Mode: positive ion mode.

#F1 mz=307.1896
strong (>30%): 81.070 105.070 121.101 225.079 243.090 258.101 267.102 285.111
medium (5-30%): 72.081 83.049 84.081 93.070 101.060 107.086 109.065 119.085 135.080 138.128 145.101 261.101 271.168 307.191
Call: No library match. No confident formula. Mass differences fit 2 H2O to 271.168. By mass alone: 145.101 C11H13+, 138.128 C9H16N+, 121.101 C9H13+, 119.085 C9H11+, 109.065 C7H9O+, 107.086 C8H11+, 105.070 C8H9+, 93.070 C7H9+, 84.081 C5H10N+, 83.049 C5H7O+, 81.070 C6H9+, 72.081 C4H10N+. Often a marker: 84.081 (lysine or pipecolate immonium); isomers are possible. Elutes at 150 s.

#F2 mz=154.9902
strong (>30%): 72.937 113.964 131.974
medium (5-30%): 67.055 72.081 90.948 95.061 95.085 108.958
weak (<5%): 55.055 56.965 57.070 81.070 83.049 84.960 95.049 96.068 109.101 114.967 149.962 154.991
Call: Likely inorganic or metal-containing ion. (p = 0.80). Elutes at 153 s.

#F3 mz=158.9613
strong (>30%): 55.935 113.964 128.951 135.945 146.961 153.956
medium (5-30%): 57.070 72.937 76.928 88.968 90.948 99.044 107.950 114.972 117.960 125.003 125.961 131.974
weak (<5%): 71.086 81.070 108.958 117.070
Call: Likely inorganic or metal-containing ion. (p = 0.80). Elutes at 155 s.

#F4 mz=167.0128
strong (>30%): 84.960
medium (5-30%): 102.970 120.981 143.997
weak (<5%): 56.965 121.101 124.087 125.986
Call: Likely inorganic or metal-containing ion. (p = 0.80). Elutes at 159 s.

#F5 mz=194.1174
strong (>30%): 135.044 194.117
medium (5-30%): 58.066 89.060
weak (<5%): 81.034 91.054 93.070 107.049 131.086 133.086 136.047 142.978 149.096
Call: Ion C11H16NO2+, likely [M]+ of C11H16NO2; structure open. (p = 0.87). Elutes at 161 s.
Assigned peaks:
  194.117: C11H16NO2+ (precursor)
  135.044: C8H7O2+ loss of C3H9N
  107.049: C7H7O+ loss of C4H9NO
  58.066: C3H8N+
Possible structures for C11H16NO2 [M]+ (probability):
  (4-carboxyphenyl)methyl-trimethylazanium, C[N+](C)(C)Cc1ccc(C(=O)O)cc1 0.57
  (3-carboxyphenyl)methyl-trimethylazanium, C[N+](C)(C)Cc1cccc(C(=O)O)c1 0.06
  something else 0.37

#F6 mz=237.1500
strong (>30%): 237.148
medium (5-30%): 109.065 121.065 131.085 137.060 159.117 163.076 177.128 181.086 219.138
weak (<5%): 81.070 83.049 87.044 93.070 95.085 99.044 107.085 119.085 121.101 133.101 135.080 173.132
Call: Ion C14H21O3+, likely [M+H]+ of C14H20O3; structure open. (p = 0.86). Elutes at 163 s.
Assigned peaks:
  237.148: C14H21O3+ (precursor)
  219.138: C14H19O2+ loss of H2O
  181.086: C10H13O3+ loss of C4H8
  177.128: C12H17O+ loss of C2H4O2
  173.132: C13H17+ loss of CH2O2 + H2O
  163.076: C10H11O2+ loss of C4H10O
  159.117: C12H15+ loss of C2H6O3
  137.060: C8H9O2+
  135.080: C9H11O+
  133.101: C10H13+
  131.085: C10H11+
  121.101: C9H13+
  121.065: C8H9O+
  119.085: C9H11+
  109.065: C7H9O+
  107.085: C8H11+
  99.044: C5H7O2+
  95.085: C7H11+
  93.070: C7H9+
  87.044: C4H7O2+
  83.049: C5H7O+
  81.070: C6H9+

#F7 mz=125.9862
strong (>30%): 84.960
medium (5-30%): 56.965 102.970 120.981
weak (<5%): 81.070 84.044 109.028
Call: Likely calcium adduct ion: CaC3H4NO2+. (p = 0.65). Elutes at 164 s.

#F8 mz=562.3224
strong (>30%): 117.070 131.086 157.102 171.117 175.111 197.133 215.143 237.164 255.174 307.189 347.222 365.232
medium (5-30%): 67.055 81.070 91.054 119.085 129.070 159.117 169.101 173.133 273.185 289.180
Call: Ion C27H48NO11+, likely [M+NH4]+ of C27H44O11; structure open. This scan alone may not settle the call. (p = 0.84). Elutes at 170 s.
Assigned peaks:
  365.232: C21H33O5+
  289.180: C18H25O3+
  273.185: C18H25O2+
  255.174: C18H23O+
  237.164: C18H21+
  215.143: C15H19O+
  197.133: C15H17+
  175.111: C12H15O+
  173.133: C13H17+
  171.117: C13H15+
  169.101: C13H13+
  159.117: C12H15+
  157.102: C12H13+
  131.086: C10H11+
  129.070: C10H9+
  119.085: C9H11+
  117.070: C9H9+
  91.054: C7H7+
  81.070: C6H9+
  67.055: C5H7+

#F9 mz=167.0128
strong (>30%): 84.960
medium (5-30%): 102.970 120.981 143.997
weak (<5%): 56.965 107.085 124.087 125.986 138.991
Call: Likely inorganic or metal-containing ion. (p = 0.80). Elutes at 171 s.

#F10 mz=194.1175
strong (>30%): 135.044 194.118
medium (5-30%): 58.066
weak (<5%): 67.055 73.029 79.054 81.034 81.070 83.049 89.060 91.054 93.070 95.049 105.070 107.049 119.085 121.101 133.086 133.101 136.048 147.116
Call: Ion C11H16NO2+, likely [M]+ of C11H16NO2; structure open. (p = 0.86). Elutes at 172 s.
Assigned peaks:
  194.118: C11H16NO2+ (precursor)
  135.044: C8H7O2+ loss of C3H9N
  107.049: C7H7O+ loss of C4H9NO
  58.066: C3H8N+
Possible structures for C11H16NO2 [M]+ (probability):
  (4-carboxyphenyl)methyl-trimethylazanium, C[N+](C)(C)Cc1ccc(C(=O)O)cc1 0.57
  (3-carboxyphenyl)methyl-trimethylazanium, C[N+](C)(C)Cc1cccc(C(=O)O)c1 0.06
  something else 0.37

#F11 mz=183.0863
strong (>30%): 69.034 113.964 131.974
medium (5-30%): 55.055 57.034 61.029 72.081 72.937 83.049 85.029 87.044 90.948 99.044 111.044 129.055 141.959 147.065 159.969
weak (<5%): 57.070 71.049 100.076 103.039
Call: Ion C6H15O6+, likely [M+H]+ of C6H14O6; structure open. Some main peaks are unassigned, so the spectrum may be mixed. Elutes at 174 s.

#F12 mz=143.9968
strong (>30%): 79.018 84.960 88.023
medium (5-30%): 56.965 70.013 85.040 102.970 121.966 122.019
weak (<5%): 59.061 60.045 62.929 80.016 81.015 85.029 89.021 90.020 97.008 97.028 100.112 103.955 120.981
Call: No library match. No confident formula. By mass alone: 79.018 C5H3O+. Elutes at 175 s.

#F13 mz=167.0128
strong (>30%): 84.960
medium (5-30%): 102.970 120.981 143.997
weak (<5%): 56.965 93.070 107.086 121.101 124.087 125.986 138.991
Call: Likely inorganic or metal-containing ion. (p = 0.80). Elutes at 187 s.

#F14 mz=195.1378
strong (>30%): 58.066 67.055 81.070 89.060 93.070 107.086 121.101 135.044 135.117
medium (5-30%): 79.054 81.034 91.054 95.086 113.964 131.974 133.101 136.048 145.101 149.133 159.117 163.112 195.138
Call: The ion is C12H19O2+. (p = 1.00). Elutes at 195 s.
Assigned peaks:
  195.138: C12H19O2+ (precursor)
  163.112: C11H15O+ loss of CH4O
  159.117: C12H15+ loss of 2 H2O
  149.133: C11H17+ loss of CH2O2
  145.101: C11H13+ loss of CH6O2
  135.117: C10H15+ loss of C2H4O2
  133.101: C10H13+ loss of C2H6O2
  121.101: C9H13+ loss of C3H6O2
  107.086: C8H11+ loss of C4H8O2
  95.086: C7H11+
  93.070: C7H9+
  91.054: C7H7+
  81.070: C6H9+
  81.034: C5H5O+
  79.054: C6H7+
  67.055: C5H7+

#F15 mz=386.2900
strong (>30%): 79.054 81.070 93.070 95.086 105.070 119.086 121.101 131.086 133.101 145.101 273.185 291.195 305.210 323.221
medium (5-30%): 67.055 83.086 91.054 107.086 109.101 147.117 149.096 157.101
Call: Ion C21H40NO5+, likely [M+NH4]+ of C21H36O5; structure open. (p = 0.89). Elutes at 197 s.
Assigned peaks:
  323.221: C19H31O4+ loss of C2H9NO
  305.210: C19H29O3+ loss of C2H11NO2
  291.195: C18H27O3+ loss of C3H13NO2
  273.185: C18H25O2+
  157.101: C12H13+
  149.096: C10H13O+
  147.117: C11H15+
  145.101: C11H13+
  133.101: C10H13+
  131.086: C10H11+
  121.101: C9H13+
  119.086: C9H11+
  109.101: C8H13+
  107.086: C8H11+
  105.070: C8H9+
  95.086: C7H11+
  93.070: C7H9+
  91.054: C7H7+
  83.086: C6H11+
  81.070: C6H9+
  79.054: C6H7+
  67.055: C5H7+

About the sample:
Source given for the study: environmental samples
MS platform: Q Exactive
Preparation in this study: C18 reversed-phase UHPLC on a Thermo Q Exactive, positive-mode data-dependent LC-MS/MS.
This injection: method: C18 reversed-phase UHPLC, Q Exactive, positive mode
Project: EMP 500 Metabolomics
Keywords: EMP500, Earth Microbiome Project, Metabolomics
